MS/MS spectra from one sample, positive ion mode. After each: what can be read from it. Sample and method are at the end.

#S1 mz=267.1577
[99.0441, 20] "C5H7O2+" / [109.0649, 19] "C7H9O+" / [149.0963, 15] "C10H13O+" / [171.1169, 16] "C13H15+ loss of H9NaO4" / [173.0963, 18]
[189.1277, 17] "C13H17O+ loss of H7NaO3" / [191.1069, 17] / [213.1124, 25] / [221.1537, 15] / [231.1228, 20]
[231.1381, 35] / [249.1122, 53] / [249.1481, 31] / [267.1570, 100] "C13H24NaO4+ (precursor)"
-> Tentative composition C13H24NaO4+. This scan alone may not settle the call. Eluted at 2.6 min.

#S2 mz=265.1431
[85.0649, 27] "C5H9O+" / [93.0699, 28] "C7H9+" / [99.0441, 48] "C5H7O2+" / [101.0598, 16] "C5H9O2+" / [109.0650, 18] "C7H9O+"
[111.0443, 15] "C6H7O2+" / [119.0858, 16] "C9H11+" / [121.1014, 27] "C9H13+" / [123.0807, 18] "C8H11O+" / [145.1014, 17] "C11H13+"
[149.0963, 19] "C10H13O+" / [193.0865, 15] "C11H13O3+ loss of C4H8O" / [247.1329, 17] "C15H19O3+ loss of H2O" / [265.1424, 100] "C15H21O4+ (precursor)"
-> Ion formula C15H21O4+; adduct and structure open. This scan alone may not settle the call. Eluted at 2.8 min.

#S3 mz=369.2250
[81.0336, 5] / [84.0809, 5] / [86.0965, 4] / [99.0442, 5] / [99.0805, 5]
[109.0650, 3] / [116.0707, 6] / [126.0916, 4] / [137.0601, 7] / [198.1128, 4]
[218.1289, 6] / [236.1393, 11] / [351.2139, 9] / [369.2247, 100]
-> Precursor loses H2O to 351.2139. Small ions: 137.0601 C8H9O2+, 126.0916 C7H12NO+, 116.0707 C5H10NO2+, 109.0650 C7H9O+, 99.0805 C6H11O+, 99.0442 C5H7O2+, 86.0965 C5H12N+, 84.0809 C5H10N+, 81.0336 C5H5O+. Possible markers: 86.0965 (leucine or isoleucine immonium), 84.0809 (lysine or pipecolate immonium). No formula scored well. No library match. Eluted at 2.7 min.

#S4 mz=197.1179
[85.0285, 18] "C4H5O2+" / [93.0699, 21] "C7H9+" / [107.0856, 37] "C8H11+ loss of C3H6O3" / [119.0858, 23] "C9H11+ loss of C2H6O3" / [121.1014, 16] "C9H13+ loss of C2H4O3"
[124.0760, 47] / [133.1015, 37] "C10H13+ loss of CH2O2 + H2O" / [135.1171, 61] "C10H15+ loss of CH2O3" / [151.1120, 16] "C10H15O+ loss of CH2O2" / [152.1072, 19]
[161.0961, 31] "C11H13O+ loss of 2 H2O" / [179.1069, 100] "C11H15O2+ loss of H2O" / [180.1021, 22] / [197.1178, 95] "C11H17O3+ (precursor)"
-> [M+H]+ of C11H16O3, probably Loliolide, CC1(C)CC(O)CC2(C)OC(=O)C=C12. Eluted at 2.9 min.
Candidates for C11H16O3 [M+H]+, with the chance of each: Loliolide, CC1(C)CC(O)CC2(C)OC(=O)C=C12: 0.80 | other: 0.20

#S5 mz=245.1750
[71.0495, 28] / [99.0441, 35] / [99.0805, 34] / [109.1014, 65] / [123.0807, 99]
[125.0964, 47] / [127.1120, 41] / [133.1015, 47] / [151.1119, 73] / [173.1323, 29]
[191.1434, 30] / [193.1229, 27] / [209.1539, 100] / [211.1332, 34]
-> Precursor loses 2 H2O to 209.1539, 3 H2O to 191.1434. Small ions: 127.1120 C8H15O+, 125.0964 C8H13O+, 109.1014 C8H13+, 99.0805 C6H11O+, 99.0441 C5H7O2+, 71.0495 C4H7O+. No formula scored well. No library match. Eluted at 2.7 min.

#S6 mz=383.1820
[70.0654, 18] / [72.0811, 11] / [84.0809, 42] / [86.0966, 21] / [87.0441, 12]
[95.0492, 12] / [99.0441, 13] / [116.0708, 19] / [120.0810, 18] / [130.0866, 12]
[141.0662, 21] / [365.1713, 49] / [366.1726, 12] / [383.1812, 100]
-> Precursor loses H2O to 365.1713. Candidate ion formulas, none certain: C19H23N6O3+ (96% of fragment height); C18H27N2O7+ (91% of fragment height); C19H31N2O2S2+ (91% of fragment height). The first would be C19H22N6O3 as [M+H]+. Under C19H23N6O3+: main product ions: 365.1713 C19H21N6O2+, 141.0662 C6H9N2O2+, 130.0866 C6H12NO2+, 120.0810 C8H10N+, 116.0708 C5H10NO2+, 99.0441 C5H7O2+, 95.0492 C6H7O+, 87.0441 C4H7O2+, 86.0966 C5H12N+, 84.0809 C5H10N+, 72.0811 C4H10N+, 70.0654 C4H8N+. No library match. Eluted at 2.6 min.

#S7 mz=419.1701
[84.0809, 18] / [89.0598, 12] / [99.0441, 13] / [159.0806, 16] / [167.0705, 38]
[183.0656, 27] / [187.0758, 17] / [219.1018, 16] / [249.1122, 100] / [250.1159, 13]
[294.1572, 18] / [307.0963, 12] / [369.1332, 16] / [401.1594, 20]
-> Precursor loses H2O to 401.1594. Small ions: 99.0441 C5H7O2+, 89.0598 C4H9O2+, 84.0809 C5H10N+. Possible markers: 84.0809 (lysine or pipecolate immonium). No formula scored well. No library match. Eluted at 2.9 min.

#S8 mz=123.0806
[55.0547, 4] "C4H7+ loss of C4H4O" / [67.0546, 37] "C5H7+ loss of C3H4O" / [70.0129, 6] / [79.0180, 13] "C5H3O+ loss of C3H8" / [79.0544, 9] "C6H7+ loss of C2H4O"
[81.0700, 21] "C6H9+ loss of C2H2O" / [82.0653, 17] / [88.0232, 4] / [93.0699, 14] "C7H9+ loss of CH2O" / [95.0492, 8] "C6H7O+ loss of C2H4"
[95.0855, 50] "C7H11+ loss of CO" / [96.0889, 4] / [105.0700, 6] "C8H9+ loss of H2O" / [123.0806, 100] "C8H11O+ (precursor)"
-> Likely formula C8H10O ([M+H]+, ion C8H11O+). Eluted at 2.8 min.

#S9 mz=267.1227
[99.0441, 20] "C5H7O2+" / [127.0757, 13] "C7H11O2+" / [131.0859, 14] "C10H11+" / [159.0805, 16] "C11H11O+" / [161.0962, 11] "C11H13O+"
[171.1169, 11] "C13H15+ loss of CH4O5" / [187.0758, 14] "C12H11O2+ loss of C2H8O3" / [191.1070, 14] "C12H15O2+ loss of C2H4O3" / [231.1381, 25] / [248.1644, 16]
[249.1121, 100] "C14H17O4+ loss of H2O" / [249.1480, 21] / [250.1161, 16] / [267.1208, 27] "C14H19O5+ (precursor)"
-> Ion formula C14H19O5+; adduct and structure open. This scan alone may not settle the call. Eluted at 2.7 min.

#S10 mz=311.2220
[71.0858, 57] "C5H11+" / [99.0441, 31] "C5H7O2+" / [99.0805, 41] "C6H11O+" / [107.0856, 36] "C8H11+" / [109.1013, 42] "C8H13+"
[123.0555, 77] / [123.0806, 33] "C8H11O+" / [125.0964, 79] "C8H13O+" / [127.1120, 36] "C8H15O+" / [141.0662, 66]
[155.1068, 59] "C9H15O2+" / [169.1224, 29] "C10H17O2+" / [173.1175, 32] "C9H17O3+" / [293.1497, 100]
-> Ion formula C18H31O4+; adduct and structure open. Eluted at 2.7 min.

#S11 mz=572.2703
[107.0492, 4] / [131.0494, 5] "C9H7O+" / [151.0754, 4] "C9H11O2+" / [161.0597, 6] "C10H9O2+" / [163.0753, 18] "C10H11O2+"
[167.0703, 100] "C9H11O3+" / [168.0736, 10] / [179.0704, 4] "C10H11O3+" / [181.0860, 10] "C10H13O3+" / [193.0863, 22] "C11H13O3+"
[233.1171, 4] "C14H17O3+" / [355.1538, 7] / [387.1801, 5] / [405.1906, 9] "C22H29O7+"
-> [M+NH4]+ of C27H38O12; a weak lead is Ssioriside, COc1cc(CC(CO)C(COC2OCC(O)C(O)C2O)Cc2cc(OC)c(O)c(OC)c2)cc(OC)c1O or something close to it. Eluted at 2.9 min.
Candidates for C27H38O12 [M+NH4]+, with the chance of each: Ssioriside, COc1cc(CC(CO)C(COC2OCC(O)C(O)C2O)Cc2cc(OC)c(O)c(OC)c2)cc(OC)c1O: 0.69 | other: 0.31

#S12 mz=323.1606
[124.0760, 24] "C7H10NO+" / [136.0760, 11] "C8H10NO+" / [164.0706, 100] "C9H10NO2+" / [165.0740, 10] / [182.0815, 74] "C9H12NO3+"
[183.0848, 7]
-> Tentative composition C16H23N2O5+. Eluted at 2.7 min.

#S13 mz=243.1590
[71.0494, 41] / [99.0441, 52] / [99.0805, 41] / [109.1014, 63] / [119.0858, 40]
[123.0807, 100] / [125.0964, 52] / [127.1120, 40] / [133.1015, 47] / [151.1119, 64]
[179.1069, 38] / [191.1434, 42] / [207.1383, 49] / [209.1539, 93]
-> Precursor loses 2 H2O to 207.1383. Small ions: 151.1119 C10H15O+, 127.1120 C8H15O+, 125.0964 C8H13O+, 123.0807 C8H11O+, 109.1014 C8H13+, 99.0805 C6H11O+, 99.0441 C5H7O2+, 71.0494 C4H7O+. No formula scored well. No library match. Eluted at 2.7 min.

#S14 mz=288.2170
[59.0496, 48] "C3H7O+" / [99.0441, 93] "C5H7O2+" / [107.0857, 44] "C8H11+" / [125.0712, 44] / [125.0964, 45] "C8H13O+"
[127.0757, 53] "C7H11O2+" / [128.0709, 46] / [174.0764, 51] "C7H12NO4+" / [195.1021, 64] / [207.1382, 80] "C13H19O2+ loss of C2H11NO2"
[209.1540, 50] "C13H21O2+ loss of C2H9NO2" / [235.1329, 42] / [237.1122, 100] / [255.1229, 71]
-> Tentative composition C15H30NO4+. This scan alone may not settle the call. Eluted at 2.6 min.

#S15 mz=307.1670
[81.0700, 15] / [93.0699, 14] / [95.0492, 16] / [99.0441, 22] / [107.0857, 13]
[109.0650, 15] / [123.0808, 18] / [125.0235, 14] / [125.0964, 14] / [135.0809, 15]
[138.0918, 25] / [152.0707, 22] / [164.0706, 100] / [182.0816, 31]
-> Tentative composition C19H24NaO2+. Eluted at 2.9 min.

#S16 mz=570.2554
[70.0655, 11] / [72.0811, 6] / [84.0809, 6] / [86.0965, 14] / [120.0811, 3]
[187.1081, 9] / [189.0914, 8] "C12H13O2+" / [201.0915, 4] / [219.1017, 100] "C13H15O3+" / [220.1050, 14]
-> [M+NH4]+ of C27H36O12; a weak lead is 5'-Methoxyisolariciresinol 3alpha-O-beta-glucopyranoside, COc1cc2c(cc1O)C(c1cc(OC)c(O)c(OC)c1)C(COC1OC(CO)C(O)C(O)C1O)C(CO)C2 or something close to it. Likely class: Lignan glycosides. Eluted at 2.7 min.
Candidates for C27H36O12 [M+NH4]+, with the chance of each: 5'-Methoxyisolariciresinol 3alpha-O-beta-glucopyranoside, COc1cc2c(cc1O)C(c1cc(OC)c(O)c(OC)c1)C(COC1OC(CO)C(O)C(O)C1O)C(CO)C2: 0.17 | Lyoniside, COc1cc(C2c3c(cc(OC)c(O)c3OC)CC(CO)C2COC2OCC(O)C(O)C2O)cc(OC)c1O: 0.13 | other: 0.70

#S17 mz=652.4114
[70.0654, 7] / [72.0811, 7] / [84.0809, 5] / [86.0965, 10] / [87.0441, 16] "C4H7O2+"
[89.0597, 100] "C4H9O2+ (*CCOCCO)" / [90.0630, 4] / [114.1028, 4] / [116.0708, 4] / [133.0862, 53] "C6H13O3+ (*CCOCCOCCO)"
[177.1124, 6] "C8H17O4+ (*CCOCCOCCOCCO)" / [180.1020, 3]
-> [M+NH4]+ of C28H58O15, probably HO-PEG14-OH, OCCOCCOCCOCCOCCOCCOCCOCCOCCOCCOCCOCCOCCOCCO. Likely class: Organooxygen compounds. Eluted at 2.8 min.
Candidates for C28H58O15 [M+NH4]+, with the chance of each: HO-PEG14-OH, OCCOCCOCCOCCOCCOCCOCCOCCOCCOCCOCCOCCOCCOCCO: 0.82 | other: 0.18

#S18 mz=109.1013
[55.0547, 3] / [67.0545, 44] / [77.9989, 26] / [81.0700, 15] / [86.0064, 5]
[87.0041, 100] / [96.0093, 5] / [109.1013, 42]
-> Ion formula C8H13+; adduct and structure open. This scan alone may not settle the call. Some main peaks are unassigned, so the spectrum may be mixed. Eluted at 2.8 min.

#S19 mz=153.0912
[72.9374, 39] / [81.0700, 20] "C6H9+ loss of C3H4O2" / [93.0700, 33] "C7H9+ loss of C2H4O2" / [95.0492, 50] "C6H7O+ loss of C3H6O" / [95.0856, 21] "C7H11+ loss of C2H2O2"
[107.0857, 45] "C8H11+ loss of CH2O2" / [109.0650, 20] "C7H9O+ loss of C2H4O" / [110.0364, 20] "C6H6O2+•" / [111.0442, 30] "C6H7O2+ loss of C3H6" / [111.0806, 50] "C7H11O+ loss of C2H2O"
[113.9639, 100] / [125.0600, 67] "C7H9O2+ loss of C2H4" / [139.0394, 29] / [153.0912, 43] "C9H13O2+ (precursor)"
-> Likely formula C9H12O2 ([M+H]+, ion C9H13O2+). Eluted at 2.7 min.
Candidates for C9H12O2 [M+H]+, with the chance of each: 2-Propenyl 2,4-hexadienoate, C=CCOC(=O)C=CC=CC: 0.08 | 4-(5-methyl-2-furanyl)-2-butanone, CC(=O)CCc1ccc(C)o1: 0.03 | other: 0.89

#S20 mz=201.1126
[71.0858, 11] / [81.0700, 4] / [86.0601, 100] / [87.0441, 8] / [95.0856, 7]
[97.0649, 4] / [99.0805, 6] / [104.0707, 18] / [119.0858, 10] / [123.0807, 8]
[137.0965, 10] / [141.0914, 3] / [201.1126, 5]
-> Likely formula C10H16O4 ([M+H]+, ion C10H17O4+). Some main peaks are unassigned, so the spectrum may be mixed. Eluted at 2.9 min.

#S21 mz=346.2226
[86.0965, 16] / [95.0856, 13] "C7H11+" / [99.0442, 15] "C5H7O2+" / [101.0598, 19] "C5H9O2+" / [121.1015, 13] "C9H13+"
[125.0600, 18] "C7H9O2+" / [127.1120, 19] "C8H15O+" / [155.1068, 14] "C9H15O2+" / [183.1020, 13] "C10H15O3+" / [209.1176, 100]
[265.1434, 38] "C15H21O4+ loss of C2H11NO2" / [293.1748, 13] "C17H25O4+ loss of 2 H2O + NH3" / [295.1904, 32] / [313.2011, 20]
-> Likely formula C17H28O6 ([M+NH4]+, ion C17H32NO6+). Eluted at 2.8 min.

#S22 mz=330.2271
[70.0655, 17] / [95.0855, 23] "C7H11+" / [99.0441, 26] "C5H7O2+" / [125.0599, 23] "C7H9O2+" / [127.0756, 49] "C7H11O2+"
[127.1120, 20] "C8H15O+" / [149.0599, 21] "C9H9O2+" / [155.1067, 37] "C9H15O2+" / [167.1067, 18] "C10H15O2+" / [175.1191, 22]
[191.1069, 24] / [209.1175, 100] / [267.1590, 18] "C15H23O4+ loss of C2H9NO" / [295.1905, 18] "C17H27O4+ loss of H2O + NH3"
-> Likely formula C17H28O5 ([M+NH4]+, ion C17H32NO5+). Eluted at 2.8 min.
Candidates for C17H28O5 [M+NH4]+, with the chance of each: Arteether, CCOC1OC2OC3(C)CCC4C(C)CCC(C1C)C24OO3: 0.23 | other: 0.77

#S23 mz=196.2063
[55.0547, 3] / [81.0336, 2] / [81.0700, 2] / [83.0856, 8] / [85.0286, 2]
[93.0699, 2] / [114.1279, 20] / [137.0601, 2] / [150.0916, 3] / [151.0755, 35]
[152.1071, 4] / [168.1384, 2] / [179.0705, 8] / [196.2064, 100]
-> Tentative composition C13H26N+. Eluted at 2.8 min.

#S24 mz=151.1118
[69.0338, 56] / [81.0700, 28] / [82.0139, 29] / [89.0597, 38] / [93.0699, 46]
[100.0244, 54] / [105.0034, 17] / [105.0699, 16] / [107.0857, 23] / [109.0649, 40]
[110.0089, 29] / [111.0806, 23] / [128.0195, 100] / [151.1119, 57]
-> Ion formula C10H15O+; adduct and structure open. Eluted at 2.9 min.

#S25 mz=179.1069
[55.0547, 26] "C4H7+" / [57.0704, 24] "C4H9+" / [89.0597, 100] / [97.0285, 64] "C5H5O2+ loss of C6H10" / [101.0962, 33]
[105.0701, 21] "C8H9+ loss of C3H6O2" / [107.0704, 76] / [111.9685, 37] / [119.0494, 19] "C8H7O+ loss of C3H8O" / [121.1014, 25] "C9H13+ loss of C2H2O2"
[133.1014, 29] "C10H13+ loss of CH2O2" / [135.0807, 19] "C9H11O+ loss of C2H4O" / [161.0960, 19] "C11H13O+ loss of H2O" / [163.1328, 43]
-> Likely formula C11H14O2 ([M+H]+, ion C11H15O2+). Eluted at 2.8 min.

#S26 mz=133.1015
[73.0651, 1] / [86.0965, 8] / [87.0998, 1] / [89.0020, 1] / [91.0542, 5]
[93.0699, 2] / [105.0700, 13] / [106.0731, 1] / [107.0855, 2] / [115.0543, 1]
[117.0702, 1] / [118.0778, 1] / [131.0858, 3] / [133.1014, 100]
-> Precursor loses C2H4 to 105.0700, C3H6 to 91.0542. Small ions: 131.0858 C10H11+, 117.0702 C9H9+, 107.0855 C8H11+, 105.0700 C8H9+, 93.0699 C7H9+, 91.0542 C7H7+. Possible markers: 91.0542 (benzyl or tropylium). No formula scored well. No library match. Eluted at 2.9 min.

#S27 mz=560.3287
[69.0338, 16] "C4H5O+" / [70.0655, 34] / [72.0811, 29] / [84.0808, 28] / [86.0965, 62]
[87.0441, 58] "C4H7O2+" / [89.0598, 100] "C4H9O2+" / [99.0441, 50] "C5H7O2+" / [111.0442, 29] "C6H7O2+" / [114.1029, 24]
[116.0707, 26] / [133.0862, 65] "C6H13O3+" / [155.0704, 19] "C8H11O3+" / [201.1243, 23]
-> Tentative composition C24H50NO13+. This scan alone may not settle the call. Eluted at 2.6 min.

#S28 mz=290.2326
[85.0649, 8] "C5H9O+" / [99.0440, 8] "C5H7O2+" / [109.1013, 57] "C8H13+" / [123.0806, 12] "C8H11O+" / [127.1120, 62] "C8H15O+"
[133.1015, 7] "C10H13+" / [151.1119, 19] "C10H15O+" / [173.1328, 7] "C13H17+" / [191.1433, 14] "C13H19O+ loss of C2H13NO3" / [209.1539, 51] "C13H21O2+ loss of C2H11NO2"
[210.1571, 8] / [227.1642, 100] "C13H23O3+ loss of C2H9NO" / [228.1675, 16] / [290.2325, 11] "C15H32NO4+ (precursor)"
-> Likely formula C15H28O4 ([M+NH4]+, ion C15H32NO4+). Eluted at 2.8 min.

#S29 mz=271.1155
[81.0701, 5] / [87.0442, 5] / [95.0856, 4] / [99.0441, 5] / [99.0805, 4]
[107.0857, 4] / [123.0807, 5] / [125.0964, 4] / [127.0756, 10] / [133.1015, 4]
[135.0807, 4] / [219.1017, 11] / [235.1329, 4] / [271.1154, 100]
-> Small ions: 135.0807 C9H11O+, 133.1015 C10H13+, 127.0756 C7H11O2+, 125.0964 C8H13O+, 107.0857 C8H11+, 99.0805 C6H11O+, 99.0441 C5H7O2+, 95.0856 C7H11+, 87.0442 C4H7O2+, 81.0701 C6H9+. No formula scored well. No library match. Eluted at 2.6 min.

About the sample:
Source: Homo sapiens
Mass spectrometer: Q Exactive
Study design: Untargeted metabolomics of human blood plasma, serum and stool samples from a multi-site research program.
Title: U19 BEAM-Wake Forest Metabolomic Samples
Keywords: Serum, Plasma, Fecal
MassIVE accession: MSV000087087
